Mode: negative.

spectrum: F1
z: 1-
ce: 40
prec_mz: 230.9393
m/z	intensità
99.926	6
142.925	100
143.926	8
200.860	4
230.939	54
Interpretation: Reads as inorganic or metal-containing ion. Confidence 0.80. tR 786 s.

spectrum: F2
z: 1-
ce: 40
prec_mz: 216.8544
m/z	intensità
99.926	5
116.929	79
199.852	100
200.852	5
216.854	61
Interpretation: Reads as inorganic or metal-containing ion. Confidence 0.80. tR 787 s.

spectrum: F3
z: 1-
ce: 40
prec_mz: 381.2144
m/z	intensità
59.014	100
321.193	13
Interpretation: Losses from the precursor: C2H4O2 to 321.193. Ranked ion formulas (unconfirmed): C17H33O9- 0.89. Assuming C17H33O9-: main product ions: 321.193 C15H29O7-, 59.014 C2H3O2-. tR 788 s.

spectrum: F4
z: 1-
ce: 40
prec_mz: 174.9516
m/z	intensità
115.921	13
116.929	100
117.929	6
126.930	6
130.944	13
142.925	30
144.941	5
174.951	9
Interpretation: Reads as inorganic or metal-containing ion. Confidence 0.80. tR 788 s.

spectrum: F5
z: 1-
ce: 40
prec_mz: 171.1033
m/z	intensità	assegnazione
118.852	7
127.113	7	C8H15O- (CO2 lost)
171.103	100	C9H15O3- (precursor)
Interpretation: Ion formula C9H15O3-; adduct and structure open. A better scan would help confirm this. Confidence 0.95. The spectrum may be mixed. tR 789 s.

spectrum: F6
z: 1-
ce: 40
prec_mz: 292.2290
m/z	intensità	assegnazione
58.030	20	C2H4NO-
144.155	19
233.191	22	C16H25O- (C2H5NO lost)
248.820	21
292.228	100	C18H30NO2- (precursor)
Interpretation: Ion formula probably C18H30NO2-. Confidence 0.79. tR 790 s.

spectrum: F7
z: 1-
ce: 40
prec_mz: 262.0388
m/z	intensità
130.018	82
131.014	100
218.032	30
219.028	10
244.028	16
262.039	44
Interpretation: Reads as metal adduct ion. Confidence 0.60. tR 791 s.

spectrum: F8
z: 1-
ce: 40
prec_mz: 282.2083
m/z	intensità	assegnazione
70.030	6	C3H4NO-
96.009	12	C4H2NO2-
97.017	32	C4H3NO2-•
101.135	6
179.790	7
226.242	6
238.219	7	C15H28NO- (CO2 lost)
239.202	7	C15H27O2- (HNCO lost)
264.197	30	C16H26NO2- (H2O lost)
282.208	100	C16H28NO3- (precursor)
Interpretation: A weak lead: FA 16:2;O2 amide, C16H29NO3, [M-H]-. Confidence 0.59. tR 791 s.

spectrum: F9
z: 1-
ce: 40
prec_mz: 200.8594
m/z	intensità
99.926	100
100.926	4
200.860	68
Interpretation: Reads as inorganic or metal-containing ion. A better scan would help confirm this. Confidence 0.78. tR 791 s.

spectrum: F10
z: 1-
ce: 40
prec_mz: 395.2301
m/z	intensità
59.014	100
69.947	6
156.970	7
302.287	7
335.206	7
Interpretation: Ranked ion formulas (unconfirmed): C18H35O9- 0.48. tR 791 s.

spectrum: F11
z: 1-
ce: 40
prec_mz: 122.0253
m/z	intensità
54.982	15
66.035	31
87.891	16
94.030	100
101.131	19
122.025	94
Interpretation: Losses from the precursor: CO to 94.030. Ranked ion formulas (unconfirmed): C6H4NO2- 0.55. If right, neutral C6H5NO2, [M-H]-. Assuming C6H4NO2-: assigned ions: 94.030 C5H4NO-, 66.035 C4H4N-. tR 791 s.

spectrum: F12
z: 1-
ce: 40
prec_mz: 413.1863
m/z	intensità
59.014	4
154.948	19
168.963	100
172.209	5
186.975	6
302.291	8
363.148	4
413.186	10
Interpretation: Ranked ion formulas (unconfirmed): C17H33O9S- 0.13. tR 793 s.

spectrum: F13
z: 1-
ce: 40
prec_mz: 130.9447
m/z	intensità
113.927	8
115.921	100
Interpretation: Reads as inorganic or metal-containing ion. Confidence 0.80. tR 795 s.

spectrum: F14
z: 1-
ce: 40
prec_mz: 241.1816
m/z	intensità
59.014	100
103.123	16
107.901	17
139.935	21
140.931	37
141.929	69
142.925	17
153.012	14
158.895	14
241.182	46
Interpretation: Ion formula C14H25O3-; adduct and structure open. A better scan would help confirm this. The spectrum may be mixed. tR 795 s.

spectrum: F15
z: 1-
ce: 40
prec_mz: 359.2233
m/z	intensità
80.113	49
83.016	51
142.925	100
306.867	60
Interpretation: Ion formula probably C22H31O4-. Some main peaks are unassigned, so the spectrum may be mixed. tR 795 s.

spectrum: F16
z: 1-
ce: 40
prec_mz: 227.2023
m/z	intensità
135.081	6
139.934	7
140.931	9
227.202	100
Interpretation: Ion formula C14H27O2-; adduct and structure open. tR 796 s.

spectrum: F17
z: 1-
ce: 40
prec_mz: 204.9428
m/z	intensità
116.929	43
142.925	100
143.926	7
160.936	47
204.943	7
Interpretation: Reads as inorganic or metal-containing ion. Confidence 0.80. tR 796 s.

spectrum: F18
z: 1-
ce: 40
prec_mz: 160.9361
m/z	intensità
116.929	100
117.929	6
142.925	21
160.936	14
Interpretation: Reads as inorganic or metal-containing ion. Confidence 0.80. tR 796 s.

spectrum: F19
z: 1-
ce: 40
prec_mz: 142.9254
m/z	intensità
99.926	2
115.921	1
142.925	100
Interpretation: Ion formula probably C3BrN2-. tR 797 s.

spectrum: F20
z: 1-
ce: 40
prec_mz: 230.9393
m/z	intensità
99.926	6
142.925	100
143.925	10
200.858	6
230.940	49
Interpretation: Reads as inorganic or metal-containing ion. Confidence 0.80. tR 797 s.

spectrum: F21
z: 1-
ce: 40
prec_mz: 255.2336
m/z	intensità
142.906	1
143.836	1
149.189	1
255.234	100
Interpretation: Ion formula C16H31O2-; adduct and structure open. tR 798 s.

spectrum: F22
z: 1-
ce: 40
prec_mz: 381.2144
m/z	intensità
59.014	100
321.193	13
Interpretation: Losses from the precursor: C2H4O2 to 321.193. Ranked ion formulas (unconfirmed): C17H33O9- 0.82. Assuming C17H33O9-: main product ions: 321.193 C15H29O7-, 59.014 C2H3O2-. tR 798 s.

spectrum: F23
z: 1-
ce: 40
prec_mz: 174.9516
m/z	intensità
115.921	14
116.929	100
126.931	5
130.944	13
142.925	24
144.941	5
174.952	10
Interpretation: Reads as inorganic or metal-containing ion. Confidence 0.80. tR 799 s.

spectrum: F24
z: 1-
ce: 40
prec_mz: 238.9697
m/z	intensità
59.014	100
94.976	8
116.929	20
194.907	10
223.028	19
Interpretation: Ranked ion formulas (unconfirmed): C6H7O6S2- 0.08. The spectrum may be mixed. tR 799 s.

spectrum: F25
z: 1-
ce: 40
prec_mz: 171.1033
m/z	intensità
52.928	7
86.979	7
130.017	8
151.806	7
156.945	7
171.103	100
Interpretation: Ion formula probably C9H15O3-. The spectrum may be mixed. tR 799 s.

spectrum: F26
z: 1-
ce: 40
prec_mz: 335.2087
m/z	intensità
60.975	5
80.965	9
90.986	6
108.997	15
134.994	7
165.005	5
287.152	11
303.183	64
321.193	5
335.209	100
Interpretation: Losses from the precursor: CH4O to 303.183. Ranked ion formulas (unconfirmed): C16H31O7- 0.86. Assuming C16H31O7-: fragment formulas: 321.193 C15H29O7-, 303.183 C15H27O6-, 287.152 C14H23O6-, 165.005 C4H5O7-, 134.994 C3H3O6-. tR 800 s.

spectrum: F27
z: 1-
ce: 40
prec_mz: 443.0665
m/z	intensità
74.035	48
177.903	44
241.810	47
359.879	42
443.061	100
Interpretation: Reads as inorganic or metal-containing ion. Confidence 0.65. tR 800 s.

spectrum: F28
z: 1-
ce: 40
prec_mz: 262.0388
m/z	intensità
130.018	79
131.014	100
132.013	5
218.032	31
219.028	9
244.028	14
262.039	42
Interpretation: Reads as metal adduct ion. Confidence 0.60. tR 801 s.

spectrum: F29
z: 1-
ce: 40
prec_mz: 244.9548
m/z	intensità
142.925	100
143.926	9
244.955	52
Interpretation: Reads as inorganic or metal-containing ion. Confidence 0.65. tR 802 s.

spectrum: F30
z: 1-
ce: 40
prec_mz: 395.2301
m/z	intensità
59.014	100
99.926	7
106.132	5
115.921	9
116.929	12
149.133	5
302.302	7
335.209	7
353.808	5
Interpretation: Ranked ion formulas (unconfirmed): C18H35O9- 0.55. Assuming C18H35O9-: assigned ions: 335.209 C16H31O7-, 59.014 C2H3O2-. tR 802 s.

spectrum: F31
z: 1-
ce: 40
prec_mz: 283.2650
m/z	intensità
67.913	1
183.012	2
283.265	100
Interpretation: Ion formula probably C18H35O2-. A better scan would help confirm this. tR 802 s.

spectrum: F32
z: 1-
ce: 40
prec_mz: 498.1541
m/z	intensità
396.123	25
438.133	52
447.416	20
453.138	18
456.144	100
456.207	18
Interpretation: Losses from the precursor: C2H2O to 456.144, C2H4O2 to 438.133. tR 804 s.

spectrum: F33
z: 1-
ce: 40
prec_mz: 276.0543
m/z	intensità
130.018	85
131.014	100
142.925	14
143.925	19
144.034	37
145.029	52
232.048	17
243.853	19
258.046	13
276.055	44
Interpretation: Ranked ion formulas (unconfirmed): C13H11ClN3O2- 0.14. tR 804 s.

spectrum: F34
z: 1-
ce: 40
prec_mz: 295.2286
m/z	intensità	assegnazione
59.014	1	C2H3O2-
113.097	1	C7H13O-
125.098	1	C8H13O-
171.103	8	C9H15O3-
194.082	1
195.140	4	C12H19O2-
277.218	17	C18H29O2- (H2O lost)
295.228	100	C18H31O3- (precursor)
Interpretation: A weak lead: FA 18:2;O, C18H32O3, [M-H]-. Confidence 0.58. tR 805 s.

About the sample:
Species: Mus musculus
MS platform: Thermo Q Exactive HF hybrid Orbitrap
Genotype: wild type
Strain: C57 (wild-type control for Shank3b)
Material: anterior cingulate cortex
This injection: treatment: WT; sample source: Anterior Cingulate Cortex
Study: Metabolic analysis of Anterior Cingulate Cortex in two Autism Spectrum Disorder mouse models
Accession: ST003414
